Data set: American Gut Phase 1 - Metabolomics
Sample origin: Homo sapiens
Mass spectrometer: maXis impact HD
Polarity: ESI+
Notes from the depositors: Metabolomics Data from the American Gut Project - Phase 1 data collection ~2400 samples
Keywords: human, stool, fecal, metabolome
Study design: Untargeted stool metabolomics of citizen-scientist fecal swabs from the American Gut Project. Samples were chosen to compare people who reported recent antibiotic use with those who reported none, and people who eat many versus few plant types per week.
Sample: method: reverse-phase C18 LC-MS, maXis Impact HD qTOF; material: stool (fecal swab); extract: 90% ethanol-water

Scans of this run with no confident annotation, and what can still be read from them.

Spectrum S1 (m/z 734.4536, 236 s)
(89.0594, 9) [C4H9O2+] (133.0843, 11) (177.1106, 4) [C8H17O4+] (197.1151, 5) [C11H17O3+] (215.1272, 100) [C11H19O4+] (216.1316, 14) (259.1557, 17) [C16H21NO2+•] (303.1775, 9) [C15H27O6+] (329.1948, 5) [C17H29O6+] (347.2092, 6) (435.2532, 5) (700.4279, 4) (717.4303, 5) (734.4526, 77) [C33H68NO16+ precursor]
Result: Ion C33H68NO16+, likely [M+NH4]+ of C33H64O16; structure open.

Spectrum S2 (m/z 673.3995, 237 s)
(89.0584, 11) [C4H9O2+] (133.0836, 29) (215.1270, 100) [C11H19O4+] (216.1005, 8) (216.1289, 14) (217.1319, 12) (259.0952, 8) [C15H15O4+] (259.1537, 21) [C13H23O5+] (303.1745, 11) [C22H23O+] (347.2038, 12) [C17H31O7+] (552.2408, 8) (655.3831, 20) [C31H59O14+] (656.3922, 12) (673.4035, 13) [C31H61O15+ precursor]
Result: Tentative composition C31H61O15+. A better scan would help confirm this.

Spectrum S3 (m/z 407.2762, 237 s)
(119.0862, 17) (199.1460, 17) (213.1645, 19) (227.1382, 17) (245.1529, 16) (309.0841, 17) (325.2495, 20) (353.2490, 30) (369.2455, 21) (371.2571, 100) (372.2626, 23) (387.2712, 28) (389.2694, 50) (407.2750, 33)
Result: The ion is C24H39O5+. A better scan would help confirm this.

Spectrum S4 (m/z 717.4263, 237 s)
(89.0580, 6) (90.0658, 5) (133.0827, 12) (177.1078, 5) (197.1163, 8) [C11H17O3+] (215.1268, 100) [C11H19O4+] (216.1289, 7) (259.1524, 10) [C13H23O5+] (303.1765, 8) (435.2545, 7) [C21H39O9+] (699.4186, 16) (700.4237, 12) (701.4299, 6) (717.4296, 22) [C33H65O16+ precursor]
Result: Tentative composition C33H65O16+. A better scan would help confirm this.

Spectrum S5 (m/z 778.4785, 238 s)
(89.0602, 15) [C4H9O2+] (125.0966, 5) (133.0840, 16) (174.0933, 5) (177.1130, 7) (215.1267, 100) [C11H19O4+] (259.1524, 16) [C13H23O5+] (260.1589, 6) (291.1695, 4) (303.1773, 11) [C15H27O6+] (347.2027, 5) [C17H31O7+] (435.2725, 6) (761.4426, 5) (778.4751, 87) [C35H72NO17+ precursor]
Result: Ion C35H72NO17+, likely [M+NH4]+ of C35H68O17; structure open. A better scan would help confirm this.
Structure candidates for C35H68O17 [M+NH4]+, most likely first: O=C(O)CCCCCCCC(=O)OCCOCCOCCOCCOCCOCCOCCOCCOCCOCCOCCOCCOCCO (in silico), p=0.18; none of these, p=0.82

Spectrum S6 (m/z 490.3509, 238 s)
(133.0857, 36) (135.0809, 41) (149.0970, 26) (161.1307, 43) (255.2137, 24) (273.2215, 94) [C19H29O+] (395.2524, 25) (410.2987, 24) [C24H42O5+•] (412.3182, 100) [C27H42NO2+] (413.3239, 35) (443.3138, 56) [C28H43O4+] (444.3249, 28) (472.3447, 56) (473.3486, 32) [C29H47NO4+•]
Result: Ion C29H48NO5+, likely [M+H]+ of C29H47NO5; structure open. Likely class: Steroids and steroid derivatives.

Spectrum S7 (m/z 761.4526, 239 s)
(89.0580, 14) (133.0849, 18) [C6H13O3+] (177.1123, 9) [C8H17O4+] (182.1104, 9) (215.1258, 100) [C11H19O4+] (216.1292, 19) (241.1446, 10) (259.1560, 28) (347.2050, 9) [C17H31O7+] (391.2279, 9) (481.2603, 9) [C22H41O11+] (743.4426, 25) [C35H67O16+] (744.4505, 13) (761.4526, 30) [C35H69O17+ precursor]
Result: Ion C35H69O17+, likely [M+H]+ of C35H68O17; structure open. A better scan would help confirm this.
Structure candidates for C35H68O17 [M+H]+, most likely first: O=C(O)CCCCCCCC(=O)OCCOCCOCCOCCOCCOCCOCCOCCOCCOCCOCCOCCOCCO (in silico), p=0.15; none of these, p=0.85

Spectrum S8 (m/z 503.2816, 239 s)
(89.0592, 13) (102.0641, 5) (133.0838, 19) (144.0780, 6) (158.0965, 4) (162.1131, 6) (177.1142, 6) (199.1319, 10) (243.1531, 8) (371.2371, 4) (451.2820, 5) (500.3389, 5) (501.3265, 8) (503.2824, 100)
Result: Tentative composition C23H44NaO10+. Another ion of the same compound would help confirm this.

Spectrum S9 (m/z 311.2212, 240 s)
(95.0867, 29) (97.0987, 15) (107.0821, 20) (123.1206, 20) (130.0777, 13) [C10H10+•] (133.1011, 15) [C10H13+] (173.1260, 15) (237.1453, 11) (275.1996, 49) [C18H27O2+] (276.1581, 12) (288.1806, 16) (293.2094, 100) [C18H29O3+] (294.2155, 19) (311.2201, 29) [C18H31O4+ precursor]
Result: Ion C18H31O4+, likely [M+H]+ of C18H30O4; structure open.

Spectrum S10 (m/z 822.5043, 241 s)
(89.0585, 16) [C4H9O2+] (133.0844, 13) [C6H13O3+] (134.0886, 5) (177.1117, 11) [C8H17O4+] (197.1149, 7) (215.1274, 84) [C11H19O4+] (216.1349, 16) (259.1512, 22) [C13H23O5+] (303.1773, 9) [C15H27O6+] (329.1948, 6) [C17H29O6+] (347.1970, 8) [C24H27O2+] (365.1992, 4) (523.3148, 5) (822.5059, 100) [C37H76NO18+ precursor]
Result: Ion C37H76NO18+, likely [M+NH4]+ of C37H72O18; structure open. A better scan would help confirm this.
Structure candidates for C37H72O18 [M+NH4]+, most likely first: O=C(O)CCCCCCCC(=O)OCCOCCOCCOCCOCCOCCOCCOCCOCCOCCOCCOCCOCCOCCO (in silico), p=0.16; none of these, p=0.84

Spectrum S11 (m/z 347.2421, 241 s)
(97.1006, 8) [C7H13+] (107.0861, 13) [C8H11+] (109.0987, 8) (121.1018, 8) (147.1144, 9) (180.1018, 9) (257.1901, 13) [C18H25O+] (265.2125, 9) (275.2000, 41) [C18H27O2+] (276.1968, 12) (293.2101, 100) [C18H29O3+] (294.2146, 30) (311.2216, 45) [C18H31O4+] (312.2196, 15)
Result: Ion C18H35O6+, likely [M+H]+ of C18H34O6; structure open. A better scan would help confirm this.
Structure candidates for C18H34O6 [M+H]+, most likely first: Phloionic acid, O=C(O)CCCCCCCC(O)C(O)CCCCCCCC(=O)O, p=0.28; CCCCCC(O)C(O)C1OC1C(O)CCCCCCCC(=O)O, p=0.06; 13-(2,3-dihydroxycyclopentyl)-6,7-dihydroxytridecanoic acid, O=C(O)CCCCC(O)C(O)CCCCCCC1CCC(O)C1O, p=0.05; none of these, p=0.61

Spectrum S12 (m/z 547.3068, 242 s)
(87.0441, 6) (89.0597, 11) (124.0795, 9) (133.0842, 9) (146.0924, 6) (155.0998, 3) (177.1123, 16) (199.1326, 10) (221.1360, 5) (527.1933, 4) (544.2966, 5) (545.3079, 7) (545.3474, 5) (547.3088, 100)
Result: Fragments with one fitting formula: 89.0597 C4H9O2+, 87.0441 C4H7O2+.

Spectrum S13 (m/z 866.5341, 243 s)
(89.0589, 23) [C4H9O2+] (133.0850, 17) [C6H13O3+] (135.0786, 9) (189.1130, 8) (215.1264, 95) [C11H19O4+] (216.1305, 12) (241.1463, 16) [C16H19NO+•] (259.1515, 16) [C13H23O5+] (303.1791, 12) [C15H27O6+] (344.1715, 10) (397.1757, 9) [C27H25O3+] (767.4789, 11) [C38H71O15+] (844.8921, 9) (866.5300, 100) [C39H80NO19+ precursor]
Result: Ion C39H80NO19+, likely [M+NH4]+ of C39H76O19; structure open. A better scan would help confirm this.
Structure candidates for C39H76O19 [M+NH4]+, most likely first: O=C(O)CCCCCCCC(=O)OCCOCCOCCOCCOCCOCCOCCOCCOCCOCCOCCOCCOCCOCCOCCO (in silico), p=0.17; none of these, p=0.83

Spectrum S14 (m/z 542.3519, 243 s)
(87.0415, 4) (124.0841, 5) (133.0849, 17) [C6H13O3+] (177.1121, 6) [C8H17O4+] (199.1324, 100) [C11H19O3+] (200.1345, 16) (221.1286, 4) (331.1286, 4) (507.3161, 18) [C25H47O10+] (508.3275, 8) (522.2820, 4) (523.2927, 5) (540.2811, 6) (542.3541, 41) [C25H52NO11+ precursor]
Result: Tentative composition C25H52NO11+. A better scan would help confirm this.

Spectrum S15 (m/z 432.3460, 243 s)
(146.0258, 4) (159.1151, 5) (161.1315, 12) [C12H17+] (187.1122, 7) (207.1109, 4) (255.2123, 5) (273.2184, 9) [C19H29O+] (412.3229, 6) (414.3362, 100) [C27H44NO2+] (415.3413, 33) (416.3412, 6) (430.2726, 6) (430.3271, 4) (432.3450, 25) [C27H46NO3+ precursor]
Result: The ion is C27H46NO3+. A better scan would help confirm this.

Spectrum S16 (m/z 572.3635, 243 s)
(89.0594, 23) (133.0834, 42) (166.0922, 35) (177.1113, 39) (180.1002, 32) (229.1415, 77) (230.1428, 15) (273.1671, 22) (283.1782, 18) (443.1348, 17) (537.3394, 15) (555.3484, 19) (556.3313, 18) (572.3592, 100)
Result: Tentative composition C26H54NO12+. A better scan would help confirm this.

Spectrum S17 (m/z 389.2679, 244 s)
(133.1004, 8) [C10H13+] (169.1058, 6) (187.1460, 8) (211.1439, 6) (245.1582, 6) (261.1843, 6) [C17H25O2+] (325.2578, 8) (335.2362, 11) [C24H31O+] (353.2446, 34) [C24H33O2+] (371.2553, 70) [C24H35O3+] (372.2577, 11) (373.2779, 9) (376.9945, 6) (389.2695, 100) [C24H37O4+ precursor]
Result: Ion C24H37O4+, likely [M+H]+ of C24H36O4; structure open. Likely class: Steroids and steroid derivatives.
Structure candidates for C24H36O4 [M+H]+, most likely first: 3,12-Diketocholanic acid, CC(CCC(=O)O)C1CCC2C3CCC4CC(=O)CCC4(C)C3CC(=O)C12C, p=0.25; 3,7-Diketocholanic acid, CC(CCC(=O)O)C1CCC2C3C(=O)CC4CC(=O)CCC4(C)C3CCC12C, p=0.04; 7alpha-hydroxy-3-oxochol-4-en-24-oate, CC(CCC(=O)O)C1CCC2C3C(O)CC4=CC(=O)CCC4(C)C3CCC12C, p=0.04; none of these, p=0.67

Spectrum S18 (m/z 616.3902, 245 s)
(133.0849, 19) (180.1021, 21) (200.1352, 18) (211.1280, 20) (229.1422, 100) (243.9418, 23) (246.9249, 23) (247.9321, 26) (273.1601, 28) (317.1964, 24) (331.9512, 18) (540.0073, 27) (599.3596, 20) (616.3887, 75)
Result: Tentative composition C28H58NO13+. A better scan would help confirm this. Much of the strong signal is not assigned to this ion.

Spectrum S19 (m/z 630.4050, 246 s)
(89.0588, 11) [C4H9O2+] (133.0863, 9) (199.1327, 100) [C11H19O3+] (200.1328, 13) (243.1485, 7) (303.1077, 6) [C13H19O8+] (337.2264, 7) (347.2281, 6) (509.2341, 8) (516.9694, 6) (519.2555, 7) (595.3896, 8) (628.3633, 6) (630.4048, 42) [C29H60NO13+ precursor]
Result: Ion C29H60NO13+, likely [M+NH4]+ of C29H56O13; structure open. A better scan would help confirm this.

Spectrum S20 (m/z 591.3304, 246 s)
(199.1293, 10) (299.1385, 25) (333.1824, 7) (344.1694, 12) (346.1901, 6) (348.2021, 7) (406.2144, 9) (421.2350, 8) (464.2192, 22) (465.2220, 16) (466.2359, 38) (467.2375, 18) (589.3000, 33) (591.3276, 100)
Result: No annotation.

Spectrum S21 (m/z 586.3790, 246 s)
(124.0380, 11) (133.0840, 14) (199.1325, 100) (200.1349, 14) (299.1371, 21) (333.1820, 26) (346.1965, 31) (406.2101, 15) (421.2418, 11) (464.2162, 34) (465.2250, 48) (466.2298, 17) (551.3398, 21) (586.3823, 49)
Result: Tentative composition C27H56NO12+.

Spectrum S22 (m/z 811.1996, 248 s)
(78.0330, 4) [C5H4N+] (106.0279, 37) [C6H4NO+] (107.0315, 2) (124.0385, 4) [C6H6NO2+] (229.0600, 6) [C12H9N2O3+] (460.1126, 3) (688.1674, 3) (689.1674, 2) [C40H25N4O8+] (811.1996, 100) [C42H31N6O12+ precursor]
Result: Likely inositol hexanicotinate, O=C(OC1C(OC(=O)c2cccnc2)C(OC(=O)c2cccnc2)C(OC(=O)c2cccnc2)C(OC(=O)c2cccnc2)C1OC(=O)c1cccnc1)c1cccnc1 (C42H30N6O12, [M+H]+). Likely class: Carboxylic acids and derivatives.
Structure candidates for C42H30N6O12 [M+H]+, most likely first: inositol hexanicotinate, O=C(OC1C(OC(=O)c2cccnc2)C(OC(=O)c2cccnc2)C(OC(=O)c2cccnc2)C(OC(=O)c2cccnc2)C1OC(=O)c1cccnc1)c1cccnc1, p=0.81; none of these, p=0.19

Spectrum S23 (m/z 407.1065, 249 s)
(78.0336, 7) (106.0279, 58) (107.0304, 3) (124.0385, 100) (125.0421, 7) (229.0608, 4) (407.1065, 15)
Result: Fragments with one fitting formula: 78.0336 C5H4N+. Formula candidates: C22H19N2O4S+ 0.46.

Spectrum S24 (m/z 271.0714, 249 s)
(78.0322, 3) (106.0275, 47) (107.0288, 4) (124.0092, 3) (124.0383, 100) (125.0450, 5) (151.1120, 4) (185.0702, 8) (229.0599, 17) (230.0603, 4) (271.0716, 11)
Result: Mass differences fit C2H2O to 229.0599. Formula candidates: C14H11N2O4+ 0.71. The first would be C14H10N2O4 as [M+H]+. Assuming C14H11N2O4+: main product ions: 229.0599 C12H9N2O3+, 185.0702 C11H9N2O+, 124.0383 C6H6NO2+, 106.0275 C6H4NO+.

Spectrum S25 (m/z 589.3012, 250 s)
(299.1387, 32) [C17H19N2O3+] (300.1433, 6) (333.1834, 13) [C23H25O2+] (334.1856, 6) (346.1912, 23) (347.1959, 8) (348.2054, 11) [C22H26N3O+] (392.1963, 9) [C23H26N3O3+] (406.2105, 15) [C24H28N3O3+] (464.2158, 41) [C26H30N3O5+] (465.2236, 30) [C28H33O6+] (466.2319, 69) [C26H32N3O5+] (467.2364, 17) (589.3022, 100) [C33H41N4O6+ precursor]
Result: Ion C33H41N4O6+, likely [M+H]+ of C33H40N4O6; structure open. Likely class: Tetrapyrroles and derivatives.
Structure candidates for C33H40N4O6 [M+H]+, most likely first: CC=C1C(=CC2=NC(=Cc3[nH]c(CC4NC(=O)C(CC)=C4C)c(C)c3CCC(=O)O)C(CCC(=O)O)=C2C)NC(=O)C1C (in silico), p=0.13; none of these, p=0.87

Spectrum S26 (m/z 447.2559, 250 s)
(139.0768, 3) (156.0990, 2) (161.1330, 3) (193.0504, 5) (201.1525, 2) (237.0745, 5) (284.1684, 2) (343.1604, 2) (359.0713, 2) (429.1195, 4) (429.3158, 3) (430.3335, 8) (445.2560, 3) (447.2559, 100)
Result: Tentative composition C20H40NaO9+. Another ion of the same compound would help confirm this.

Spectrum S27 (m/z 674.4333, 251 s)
(89.0600, 14) [C4H9O2+] (133.0845, 31) [C6H13O3+] (199.1320, 100) [C11H19O3+] (200.1367, 19) (201.1342, 8) (212.0648, 7) (215.1239, 10) (287.2018, 7) (331.2110, 7) [C17H31O6+] (507.2783, 7) (520.9398, 9) (639.3874, 11) (672.3309, 7) (674.4331, 68) [C31H64NO14+ precursor]
Result: Ion C31H64NO14+, likely [M+NH4]+ of C31H60O14; structure open. A better scan would help confirm this.

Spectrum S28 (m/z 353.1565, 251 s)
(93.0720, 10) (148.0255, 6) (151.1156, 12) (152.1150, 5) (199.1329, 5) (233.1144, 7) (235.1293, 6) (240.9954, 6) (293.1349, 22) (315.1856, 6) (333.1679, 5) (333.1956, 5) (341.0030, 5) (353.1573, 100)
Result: Tentative composition C16H26NaO7+.

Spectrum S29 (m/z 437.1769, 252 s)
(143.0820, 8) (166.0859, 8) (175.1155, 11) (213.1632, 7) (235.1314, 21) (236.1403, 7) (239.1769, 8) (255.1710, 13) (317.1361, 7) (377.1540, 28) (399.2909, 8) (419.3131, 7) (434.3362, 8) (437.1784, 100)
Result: Tentative composition C20H30NaO9+. A better scan would help confirm this.
